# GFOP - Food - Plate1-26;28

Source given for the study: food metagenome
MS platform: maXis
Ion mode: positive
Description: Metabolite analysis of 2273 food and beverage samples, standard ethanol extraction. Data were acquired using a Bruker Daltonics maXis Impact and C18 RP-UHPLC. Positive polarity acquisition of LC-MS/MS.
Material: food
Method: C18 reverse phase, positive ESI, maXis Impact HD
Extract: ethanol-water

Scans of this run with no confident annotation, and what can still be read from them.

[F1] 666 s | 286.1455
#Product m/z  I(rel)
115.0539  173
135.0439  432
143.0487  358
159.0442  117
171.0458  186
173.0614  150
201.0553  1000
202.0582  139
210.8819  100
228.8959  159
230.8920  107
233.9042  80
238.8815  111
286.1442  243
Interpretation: The ion is C17H20NO3+. Class: Benzodioxoles. This scan alone may not settle the call.
Peak formulas, by exact mass: m/z 286.1442 precursor | m/z 201.0553 C12H9O3+ (C5H11N lost) | m/z 173.0614 C11H9O2+ | m/z 159.0442 C10H7O2+ | m/z 143.0487 C10H7O+ | m/z 135.0439 C8H7O2+ | m/z 115.0539 C9H7+

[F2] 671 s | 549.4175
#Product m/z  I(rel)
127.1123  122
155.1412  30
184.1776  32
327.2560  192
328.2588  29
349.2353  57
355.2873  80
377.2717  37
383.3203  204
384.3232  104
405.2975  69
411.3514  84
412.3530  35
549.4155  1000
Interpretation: The ion is C31H58NaO6+. Class: Glycerolipids.
Peak formulas, by exact mass: m/z 549.4155 precursor | m/z 405.2975 C23H42NaO4+ | m/z 355.2873 C21H39O4+ | m/z 349.2353 C19H34NaO4+ | m/z 327.2560 C19H35O4+ | m/z 155.1412 C10H19O+ | m/z 127.1123 C8H15O+

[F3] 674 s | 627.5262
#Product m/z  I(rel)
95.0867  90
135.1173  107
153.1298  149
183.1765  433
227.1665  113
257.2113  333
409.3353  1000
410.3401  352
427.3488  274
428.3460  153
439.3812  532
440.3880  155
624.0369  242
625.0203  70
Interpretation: Tentative composition C37H71O7+.
Peak formulas, by exact mass: m/z 439.3812 C27H51O4+ | m/z 409.3353 C25H45O4+ | m/z 257.2113 C15H29O3+ | m/z 135.1173 C10H15+ | m/z 95.0867 C7H11+

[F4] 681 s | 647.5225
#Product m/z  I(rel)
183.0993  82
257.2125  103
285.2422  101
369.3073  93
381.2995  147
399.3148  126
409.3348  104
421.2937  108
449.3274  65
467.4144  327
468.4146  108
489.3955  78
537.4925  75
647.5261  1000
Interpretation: The ion is C38H72NaO6+. Class: Glycerolipids. This scan alone may not settle the call.
Peak formulas, by exact mass: m/z 647.5261 precursor | m/z 537.4925 C34H65O4+ | m/z 489.3955 C29H54NaO4+ | m/z 449.3274 C25H46NaO5+ | m/z 421.2937 C23H42NaO5+ | m/z 409.3348 C25H45O4+ | m/z 285.2422 C17H33O3+ | m/z 257.2125 C15H29O3+

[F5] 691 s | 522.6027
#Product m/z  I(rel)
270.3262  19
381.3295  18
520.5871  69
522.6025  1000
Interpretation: The ion is C36H76N+. This scan alone may not settle the call.

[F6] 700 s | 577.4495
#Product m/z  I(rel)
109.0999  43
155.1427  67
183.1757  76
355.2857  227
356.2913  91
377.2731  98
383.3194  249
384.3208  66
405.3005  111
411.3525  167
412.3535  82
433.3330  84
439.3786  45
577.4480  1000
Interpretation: Tentative composition C33H62NaO6+.
Peak formulas, by exact mass: m/z 577.4480 precursor | m/z 433.3330 C25H46NaO4+ | m/z 405.3005 C23H42NaO4+ | m/z 383.3194 C23H43O4+ | m/z 355.2857 C21H39O4+ | m/z 183.1757 C12H23O+ | m/z 155.1427 C10H19O+

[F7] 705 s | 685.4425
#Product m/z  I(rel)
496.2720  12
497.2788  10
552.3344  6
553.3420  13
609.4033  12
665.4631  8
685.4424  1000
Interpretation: Tentatively Tris(2,4-di-tert-butylphenyl)phosphate, CC(C)(C)c1ccc(OP(=O)(Oc2ccc(C(C)(C)C)cc2C(C)(C)C)Oc2ccc(C(C)(C)C)cc2C(C)(C)C)c(C(C)(C)C)c1 (C42H63O4P, [M+Na]+). This ion alone may not settle the call.

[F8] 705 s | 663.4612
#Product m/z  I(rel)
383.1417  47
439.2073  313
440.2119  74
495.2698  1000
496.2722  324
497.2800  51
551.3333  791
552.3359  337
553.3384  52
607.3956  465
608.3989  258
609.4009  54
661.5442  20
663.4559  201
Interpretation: [M+H]+ of C42H63O4P; a weak lead is Tris(2,4-di-tert-butylphenyl)phosphate, CC(C)(C)c1ccc(OP(=O)(Oc2ccc(C(C)(C)C)cc2C(C)(C)C)Oc2ccc(C(C)(C)C)cc2C(C)(C)C)c(C(C)(C)C)c1 or something close to it. This scan alone may not settle the call.
Possible structures for C42H63O4P [M+H]+ (probability): Tris(2,4-di-tert-butylphenyl)phosphate, CC(C)(C)c1ccc(OP(=O)(Oc2ccc(C(C)(C)C)cc2C(C)(C)C)Oc2ccc(C(C)(C)C)cc2C(C)(C)C)c(C(C)(C)C)c1 33% | tris(3,5-ditert-butylphenyl) phosphate, CC(C)(C)c1cc(OP(=O)(Oc2cc(C(C)(C)C)cc(C(C)(C)C)c2)Oc2cc(C(C)(C)C)cc(C(C)(C)C)c2)cc(C(C)(C)C)c1 8% | tris(3,4-ditert-butylphenyl) phosphate, CC(C)(C)c1ccc(OP(=O)(Oc2ccc(C(C)(C)C)c(C(C)(C)C)c2)Oc2ccc(C(C)(C)C)c(C(C)(C)C)c2)cc1C(C)(C)C 5% | tris(2,5-ditert-butylphenyl) phosphate, CC(C)(C)c1ccc(C(C)(C)C)c(OP(=O)(Oc2cc(C(C)(C)C)ccc2C(C)(C)C)Oc2cc(C(C)(C)C)ccc2C(C)(C)C)c1 4% | not listed 50%
Peak formulas, by exact mass: m/z 663.4559 precursor | m/z 607.3956 C38H56O4P+ (C4H8 lost) | m/z 551.3333 C34H48O4P+ | m/z 497.2800 C30H42O4P+ | m/z 495.2698 C30H40O4P+ | m/z 439.2073 C26H32O4P+ | m/z 383.1417 C22H24O4P+
